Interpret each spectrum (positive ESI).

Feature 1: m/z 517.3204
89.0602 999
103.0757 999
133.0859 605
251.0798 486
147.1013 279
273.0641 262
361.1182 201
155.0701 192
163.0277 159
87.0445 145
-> Tentatively COCCOCCOCCOCCOCCOCCOCCOCCOCCOCCOCCO or a related isomer (C23H48O12, [M+H]+). Likely class: Organooxygen compounds. tR 4.7 min.
Chance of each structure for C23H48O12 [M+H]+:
0.36 COCCOCCOCCOCCOCCOCCOCCOCCOCCOCCOCCO
0.64 other
Annotated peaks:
147.1013 C7H15O3+
103.0757 C5H11O2+
89.0602 C4H9O2+
87.0445 C4H7O2+

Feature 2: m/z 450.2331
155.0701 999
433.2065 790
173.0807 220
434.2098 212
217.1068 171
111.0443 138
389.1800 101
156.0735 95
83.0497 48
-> [M+NH4]+ of C20H32O10, probably 1,4,7,14,17,20-hexaoxacyclohexacosane-8,13,21,26-tetrone, O=C1CCCCC(=O)OCCOCCOC(=O)CCCCC(=O)OCCOCCO1. Likely class: Carboxylic acids and derivatives. tR 4.6 min.
Chance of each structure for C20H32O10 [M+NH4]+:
0.74 1,4,7,14,17,20-hexaoxacyclohexacosane-8,13,21,26-tetrone, O=C1CCCCC(=O)OCCOCCOC(=O)CCCCC(=O)OCCOCCO1
0.26 other
Annotated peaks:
433.2065 C20H33O10+ (NH3 lost)
389.1800 C18H29O9+ (C2H7NO lost)
217.1068 C10H17O5+
173.0807 C8H13O4+
111.0443 C6H7O2+
83.0497 C5H7O+

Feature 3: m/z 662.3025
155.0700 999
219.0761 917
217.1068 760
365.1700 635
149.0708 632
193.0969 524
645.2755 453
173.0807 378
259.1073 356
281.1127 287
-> Tentative composition C31H44N5O11+. tR 4.6 min.
Annotated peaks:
645.2755 C31H41N4O11+ (NH3 lost)
281.1127 C13H17N2O5+
259.1073 C14H15N2O3+
219.0761 C11H11N2O3+
217.1068 C10H17O5+
193.0969 C10H13N2O2+
173.0807 C8H13O4+
149.0708 C8H9N2O+

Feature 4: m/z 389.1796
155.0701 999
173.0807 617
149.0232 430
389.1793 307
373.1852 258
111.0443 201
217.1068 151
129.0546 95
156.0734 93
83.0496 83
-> [M+H]+ of C18H28O9; best candidate, uncertain: 1,4,7,14,17-pentaoxacyclotricosane-8,13,18,23-tetrone, O=C1CCCCC(=O)OCCOC(=O)CCCCC(=O)OCCOCCO1. tR 4.6 min.
Chance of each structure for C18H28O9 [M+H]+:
0.64 1,4,7,14,17-pentaoxacyclotricosane-8,13,18,23-tetrone, O=C1CCCCC(=O)OCCOC(=O)CCCCC(=O)OCCOCCO1
0.36 other
Annotated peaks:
389.1793 C18H29O9+ precursor
217.1068 C10H17O5+
173.0807 C8H13O4+
149.0232 C8H5O3+
129.0546 C6H9O3+
111.0443 C6H7O2+
83.0496 C5H7O+

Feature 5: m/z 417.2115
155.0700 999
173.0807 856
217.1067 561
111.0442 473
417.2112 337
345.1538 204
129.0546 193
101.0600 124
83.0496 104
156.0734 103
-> Likely formula C20H32O9 ([M+H]+, ion C20H33O9+). tR 4.6 min.
Chance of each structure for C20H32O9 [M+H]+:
0.12 O=C1CCCCC(=O)OCCOCCOC(=O)CCCCC(=O)OCCCCO1 (in silico)
0.03 CC1CCOC(=O)CCCCC(=O)OCCOCCOC(=O)CCCCC(=O)O1 (in silico)
0.85 other
Annotated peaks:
417.2112 C20H33O9+ precursor
345.1538 C16H25O8+ (C4H8O lost)
217.1067 C10H17O5+
173.0807 C8H13O4+
129.0546 C6H9O3+
111.0442 C6H7O2+
101.0600 C5H9O2+
83.0496 C5H7O+

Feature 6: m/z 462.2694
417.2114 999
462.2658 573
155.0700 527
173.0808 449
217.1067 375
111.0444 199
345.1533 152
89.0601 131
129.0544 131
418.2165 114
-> Losses from the precursor: C2H7N to 417.2114. Fragments with one fitting formula: 89.0601 C4H9O2+. tR 4.6 min.

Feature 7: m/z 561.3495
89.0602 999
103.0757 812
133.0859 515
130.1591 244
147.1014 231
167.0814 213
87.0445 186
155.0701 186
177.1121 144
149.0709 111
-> Likely formula C25H52O13 ([M+H]+, ion C25H53O13+). Likely class: Organooxygen compounds. tR 4.6 min.
Chance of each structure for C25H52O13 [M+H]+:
0.43 COCCOCCOCCOCCOCCOCCOCCOCCOCCOCCOCCOCCO
0.57 other
Annotated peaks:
177.1121 C8H17O4+
147.1014 C7H15O3+
103.0757 C5H11O2+
89.0602 C4H9O2+
87.0445 C4H7O2+

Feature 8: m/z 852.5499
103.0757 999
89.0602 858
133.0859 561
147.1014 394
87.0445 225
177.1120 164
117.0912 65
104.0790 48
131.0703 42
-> Fragments with one fitting formula: 89.0602 C4H9O2+, 87.0445 C4H7O2+. Possible markers: 89.0602 (polyethylene glycol unit). tR 4.6 min.

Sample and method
Species: Homo sapiens
MS platform: Q Exactive
Preparation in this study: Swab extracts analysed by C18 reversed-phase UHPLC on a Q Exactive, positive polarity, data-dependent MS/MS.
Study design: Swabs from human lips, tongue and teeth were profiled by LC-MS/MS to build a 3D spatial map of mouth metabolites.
Material: mouth swab
Method: C18 RP-UHPLC, Q Exactive, positive mode
Project: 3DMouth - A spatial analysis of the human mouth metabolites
Tags: Human, Swab, Mouth, Teeth
